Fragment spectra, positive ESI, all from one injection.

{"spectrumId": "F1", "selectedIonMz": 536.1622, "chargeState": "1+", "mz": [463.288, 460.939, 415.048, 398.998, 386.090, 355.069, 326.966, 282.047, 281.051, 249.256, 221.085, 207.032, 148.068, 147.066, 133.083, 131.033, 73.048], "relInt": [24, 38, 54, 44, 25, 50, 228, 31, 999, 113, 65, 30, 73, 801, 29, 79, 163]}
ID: Likely siloxane background ion. (p = 0.95). RT 1176 s.

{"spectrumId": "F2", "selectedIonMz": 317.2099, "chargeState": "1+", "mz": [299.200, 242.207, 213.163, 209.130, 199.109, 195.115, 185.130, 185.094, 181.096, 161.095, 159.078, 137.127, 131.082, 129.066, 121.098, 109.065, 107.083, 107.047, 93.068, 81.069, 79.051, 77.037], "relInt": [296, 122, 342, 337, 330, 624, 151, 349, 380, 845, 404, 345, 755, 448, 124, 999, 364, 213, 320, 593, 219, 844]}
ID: Ion C20H29O3+, likely [M+H]+ of C20H28O3; structure open. Some main peaks are unassigned, so the spectrum may be mixed. RT 1210 s.

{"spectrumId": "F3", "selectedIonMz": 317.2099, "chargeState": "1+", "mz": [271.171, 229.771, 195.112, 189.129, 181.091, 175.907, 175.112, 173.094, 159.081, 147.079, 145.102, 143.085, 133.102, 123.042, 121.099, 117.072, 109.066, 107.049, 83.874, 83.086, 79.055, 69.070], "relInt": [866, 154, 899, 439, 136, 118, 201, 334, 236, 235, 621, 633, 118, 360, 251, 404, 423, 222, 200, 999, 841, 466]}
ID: Ion formula C20H29O3+; adduct and structure open. RT 1214 s.

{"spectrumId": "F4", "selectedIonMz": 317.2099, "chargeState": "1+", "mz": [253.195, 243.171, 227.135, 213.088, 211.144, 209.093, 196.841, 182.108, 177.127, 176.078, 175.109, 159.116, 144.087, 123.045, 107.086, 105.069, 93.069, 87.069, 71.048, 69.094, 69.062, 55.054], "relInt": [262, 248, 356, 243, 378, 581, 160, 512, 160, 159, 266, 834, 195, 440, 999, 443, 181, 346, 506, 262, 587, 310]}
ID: Ion C20H29O3+, likely [M+H]+ of C20H28O3; structure open. RT 1214 s.

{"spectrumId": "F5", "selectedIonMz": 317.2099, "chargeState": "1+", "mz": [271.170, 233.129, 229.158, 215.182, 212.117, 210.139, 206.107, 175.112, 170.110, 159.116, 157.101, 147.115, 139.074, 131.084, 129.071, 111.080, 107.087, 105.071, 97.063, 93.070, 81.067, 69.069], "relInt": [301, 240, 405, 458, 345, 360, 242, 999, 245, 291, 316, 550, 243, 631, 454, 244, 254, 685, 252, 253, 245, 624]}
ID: Ion C20H29O3+, likely [M+H]+ of C20H28O3; structure open. RT 1215 s.

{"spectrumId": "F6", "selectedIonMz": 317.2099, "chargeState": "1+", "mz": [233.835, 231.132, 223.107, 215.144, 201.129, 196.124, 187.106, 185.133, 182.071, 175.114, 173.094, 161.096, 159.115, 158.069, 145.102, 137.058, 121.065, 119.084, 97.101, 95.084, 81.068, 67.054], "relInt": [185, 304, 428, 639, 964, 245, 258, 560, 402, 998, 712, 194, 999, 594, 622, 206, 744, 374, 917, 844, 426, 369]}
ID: Ion C20H29O3+, likely [M+H]+ of C20H28O3; structure open. RT 1216 s.

{"spectrumId": "F7", "selectedIonMz": 317.2099, "chargeState": "1+", "mz": [207.115, 203.141, 197.132, 196.121, 195.109, 175.111, 173.132, 167.086, 157.101, 141.071, 123.047, 119.083, 107.085, 105.071, 95.086, 93.071, 85.101, 85.065, 69.070, 57.033, 55.055, 53.037], "relInt": [280, 283, 269, 268, 270, 999, 497, 313, 613, 260, 329, 331, 236, 314, 564, 410, 244, 304, 497, 360, 400, 233], "ion": ["", "", "C15H17+", "", "", "", "C13H17+", "C13H11+", "C12H13+", "", "", "", "C8H11+", "C8H9+", "C7H11+", "C7H9+", "C6H13+", "C5H9O+", "C5H9+", "C3H5O+", "C4H7+", ""]}
ID: Ion formula C20H29O3+; adduct and structure open. (p = 0.97). RT 1217 s.
Chance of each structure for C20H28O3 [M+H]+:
Petasin, C=C(C)C1CC2(C)C(=CC1=O)CCC(OC(=O)C(C)=CC)C2C, p=23%
5,6-epoxyretinoate, CC(C=CC12OC1(C)CCCC2(C)C)=CC=CC(C)=CC(=O)O, p=7%
other, p=70%

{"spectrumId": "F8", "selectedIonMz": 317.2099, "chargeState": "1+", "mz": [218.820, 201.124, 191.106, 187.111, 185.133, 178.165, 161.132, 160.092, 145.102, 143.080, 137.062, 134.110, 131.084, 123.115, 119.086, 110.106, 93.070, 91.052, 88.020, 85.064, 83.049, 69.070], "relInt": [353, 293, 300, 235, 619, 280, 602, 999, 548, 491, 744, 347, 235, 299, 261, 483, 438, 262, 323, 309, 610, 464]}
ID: Ion formula C20H29O3+; adduct and structure open. Some main peaks are unassigned, so the spectrum may be mixed. RT 1219 s.

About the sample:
Organism or sample type: Sandwithia guyanensis
MS platform: 6520 Quadrupole Time-of-Flight LC/MS
Preparation in this study: Bark extract fractionated chromatographically; fractions analysed by LC-MS/MS in positive mode on an Agilent 6520 QTOF.
Material: bark
Fraction: F13
Title: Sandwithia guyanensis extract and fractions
